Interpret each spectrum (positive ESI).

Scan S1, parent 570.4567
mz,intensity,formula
57.071,16,C4H9+
71.086,16,C5H11+
89.060,100,C4H9O2+
104.107,44,
133.086,51,C6H13O3+
207.058,17,
371.229,27,C16H35O9+
511.278,15,
553.429,24,
570.455,24,C29H64NO9+ precursor
Interpretation: Tentative composition C29H64NO9+. Estimated probability 0.61. Eluted at 106 s.

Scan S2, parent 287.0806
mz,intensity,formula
81.070,11,C6H9+
97.005,17,CH6O3P+
99.081,12,C6H11O+
111.021,8,C2H8O3P+
135.020,7,
177.067,100,C7H14O3P+
287.080,34,C9H21O6P2+ precursor
Interpretation: [M+H]+ of C9H20O6P2; a weak lead is CCC1(COP(C)(=O)OC)COP(C)(=O)OC1 or something close to it. Likely class: Organooxygen compounds. Estimated probability 0.53. Eluted at 3 s.
Possible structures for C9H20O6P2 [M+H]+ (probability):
  CCC1(COP(C)(=O)OC)COP(C)(=O)OC1, p=46%
  not listed, p=54%

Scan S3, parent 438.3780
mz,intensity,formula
71.086,5,C5H11+
89.060,99,
133.086,48,
177.111,4,
195.124,5,C8H19O5+
206.803,27,
239.148,100,C10H23O6+
421.352,29,C23H49O6+
Interpretation: Likely formula C23H48O6 ([M+NH4]+, ion C23H52NO6+). Likely class: Organooxygen compounds. Estimated probability 0.87. Eluted at 113 s.
Possible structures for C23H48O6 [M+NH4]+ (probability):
  2-[2-[2-[2-(2-tridecoxyethoxy)ethoxy]ethoxy]ethoxy]ethanol, CCCCCCCCCCCCCOCCOCCOCCOCCOCCO, p=20%
  CCCCCCCCCCCC(C)OCCOCCOCCOCCOCCO (in silico), p=11%
  not listed, p=69%

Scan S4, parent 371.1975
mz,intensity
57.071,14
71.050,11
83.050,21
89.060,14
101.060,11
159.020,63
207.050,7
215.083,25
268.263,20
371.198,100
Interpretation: By mass alone: 101.060 C5H9O2+, 89.060 C4H9O2+, 83.050 C5H7O+, 71.050 C4H7O+, 57.071 C4H9+. Often a marker: 89.060 (polyethylene glycol unit); isomers are possible. Ranked ion formulas (unconfirmed): C19H32O5P+ (score 0.19, explains 78%). Eluted at 70 s.

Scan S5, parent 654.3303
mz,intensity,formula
57.071,19,C4H9+
86.097,21,
104.107,100,
147.117,20,C11H15+
337.024,44,C11H15O8P2+
459.248,52,
518.321,84,
525.179,33,C25H35O8P2+
581.242,62,C29H43O8P2+
637.304,76,C33H51O8P2+
Interpretation: Tentative composition C33H54NO8P2+. A better scan would help confirm this. Estimated probability 0.76. Eluted at 101 s.

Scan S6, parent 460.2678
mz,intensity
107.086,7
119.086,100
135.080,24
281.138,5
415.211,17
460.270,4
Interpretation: Precursor loses C2H7N to 415.211. Ranked ion formulas (unconfirmed): C26H38NO6+ (score 0.71, explains 100%). Assuming C26H38NO6+: assigned ions: 415.211 C24H31O6+, 281.138 C15H21O5+, 135.080 C9H11O+, 119.086 C9H11+, 107.086 C8H11+. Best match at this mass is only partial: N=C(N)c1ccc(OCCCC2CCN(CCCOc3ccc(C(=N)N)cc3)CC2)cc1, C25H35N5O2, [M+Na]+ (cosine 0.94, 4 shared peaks). Eluted at 82 s.

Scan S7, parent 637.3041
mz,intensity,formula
57.071,34,C4H9+
83.050,54,C5H7O+
147.117,50,C11H15+
239.046,16,C4H17O7P2+
337.023,90,
393.086,41,C15H23O8P2+
469.118,30,C21H27O8P2+
525.180,56,C25H35O8P2+
581.243,99,C29H43O8P2+
637.304,100,C33H51O8P2+ precursor
Interpretation: Tentative composition C33H51O8P2+. Estimated probability 0.66. Eluted at 101 s.

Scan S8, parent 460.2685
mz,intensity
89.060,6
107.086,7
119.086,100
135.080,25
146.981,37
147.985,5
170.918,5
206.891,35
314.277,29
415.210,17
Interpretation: By mass alone: 119.086 C9H11+, 107.086 C8H11+, 89.060 C4H9O2+. Eluted at 98 s.

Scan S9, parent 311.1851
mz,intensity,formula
57.071,6,C4H9+
209.117,100,
237.112,71,C13H17O4+
255.123,26,C13H19O5+
293.174,11,C17H25O4+
311.184,10,C17H27O5+ precursor
Interpretation: Likely formula C17H26O5 ([M+H]+, ion C17H27O5+). Estimated probability 0.83. Eluted at 16 s.

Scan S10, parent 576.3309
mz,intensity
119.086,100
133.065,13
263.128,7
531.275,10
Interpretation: Precursor loses C2H7N to 531.275. Ranked ion formulas (unconfirmed): C35H46NO6+ (score 0.68, explains 100%). Assuming C35H46NO6+: assigned ions: 531.275 C33H39O6+, 263.128 C15H19O4+, 133.065 C9H9O+, 119.086 C9H11+. Eluted at 105 s.

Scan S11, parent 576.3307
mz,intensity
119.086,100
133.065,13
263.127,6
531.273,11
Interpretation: Ranked ion formulas (unconfirmed): C35H46NO6+ (score 0.68, explains 97%). Assuming C35H46NO6+: peaks explained: 531.273 C33H39O6+, 263.127 C15H19O4+, 133.065 C9H9O+, 119.086 C9H11+. Eluted at 94 s.

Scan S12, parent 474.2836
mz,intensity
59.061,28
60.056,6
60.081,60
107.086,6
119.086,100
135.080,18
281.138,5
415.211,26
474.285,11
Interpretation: Precursor loses C3H9N to 415.211. By mass alone: 119.086 C9H11+, 107.086 C8H11+, 60.081 C3H10N+, 59.061 C2H7N2+. Eluted at 39 s.

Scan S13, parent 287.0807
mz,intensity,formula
81.070,12,C6H9+
97.005,17,CH6O3P+
99.081,12,C6H11O+
135.021,6,C4H8O3P+
177.067,100,C7H14O3P+
208.917,8,
287.080,31,C9H21O6P2+ precursor
Interpretation: [M+H]+ of C9H20O6P2; a weak lead is CCC1(COP(C)(=O)OC)COP(C)(=O)OC1 or something close to it. Likely class: Organooxygen compounds. Estimated probability 0.53. Eluted at 27 s.
Possible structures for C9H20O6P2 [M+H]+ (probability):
  CCC1(COP(C)(=O)OC)COP(C)(=O)OC1, p=46%
  not listed, p=54%

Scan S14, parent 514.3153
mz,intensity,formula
83.086,13,C6H11+
100.112,100,C6H14N+
119.086,22,C9H11+
415.212,4,C24H31O6+
514.316,6,C30H44NO6+ precursor
Interpretation: Tentative composition C30H44NO6+. Estimated probability 0.81. Eluted at 45 s.

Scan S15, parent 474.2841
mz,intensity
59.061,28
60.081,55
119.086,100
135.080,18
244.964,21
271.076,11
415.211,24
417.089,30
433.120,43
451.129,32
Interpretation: By mass alone: 119.086 C9H11+, 60.081 C3H10N+, 59.061 C2H7N2+. Eluted at 66 s.

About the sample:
Organism: Homo sapiens
Instrument: Q-Exactive HF
Time: before training
Treatment: before mindfulness training (control)
Dataset: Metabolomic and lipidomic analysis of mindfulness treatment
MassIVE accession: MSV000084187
